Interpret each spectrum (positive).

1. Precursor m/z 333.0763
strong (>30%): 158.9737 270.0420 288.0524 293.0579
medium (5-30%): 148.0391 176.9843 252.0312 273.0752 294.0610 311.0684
Reads as metal adduct ion. Confidence 0.50. tR 4.1 min.

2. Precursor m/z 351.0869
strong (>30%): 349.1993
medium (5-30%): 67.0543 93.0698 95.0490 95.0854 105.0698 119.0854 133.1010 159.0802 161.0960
Ion formula probably C20H15O6+. A better scan would help confirm this. tR 4.1 min.

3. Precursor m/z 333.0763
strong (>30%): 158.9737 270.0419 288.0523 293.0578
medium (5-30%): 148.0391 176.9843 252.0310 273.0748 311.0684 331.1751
Reads as metal adduct ion. Confidence 0.50. tR 4.1 min.

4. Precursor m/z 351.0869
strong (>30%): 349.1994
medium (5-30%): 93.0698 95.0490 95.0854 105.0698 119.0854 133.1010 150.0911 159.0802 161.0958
Ion formula probably C20H15O6+. A better scan would help confirm this. tR 4.1 min.

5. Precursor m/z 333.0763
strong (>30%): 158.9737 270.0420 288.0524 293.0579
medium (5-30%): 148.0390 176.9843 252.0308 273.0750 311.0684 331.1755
Reads as metal adduct ion. Confidence 0.50. tR 4.1 min.

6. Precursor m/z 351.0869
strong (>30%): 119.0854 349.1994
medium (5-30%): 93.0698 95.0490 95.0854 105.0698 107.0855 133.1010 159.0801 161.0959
Ion formula probably C20H15O6+. A better scan would help confirm this. tR 4.1 min.

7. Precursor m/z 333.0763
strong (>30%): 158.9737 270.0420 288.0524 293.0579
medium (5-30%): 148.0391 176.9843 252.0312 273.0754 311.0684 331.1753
Reads as metal adduct ion. Confidence 0.50. tR 4.1 min.

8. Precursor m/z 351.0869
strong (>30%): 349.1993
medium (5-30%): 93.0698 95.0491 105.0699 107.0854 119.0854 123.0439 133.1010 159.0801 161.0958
Ion formula probably C20H15O6+. A better scan would help confirm this. tR 4.1 min.

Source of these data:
Instrument: Q Exactive
Study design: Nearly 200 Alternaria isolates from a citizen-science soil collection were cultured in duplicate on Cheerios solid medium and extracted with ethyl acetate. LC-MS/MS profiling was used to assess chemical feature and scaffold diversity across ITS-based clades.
Sample metadata: run type: pooled QC; method: C18 reverse phase, positive ESI, Q Exactive
Dataset: Chemical and Genetic Fungal Diversity
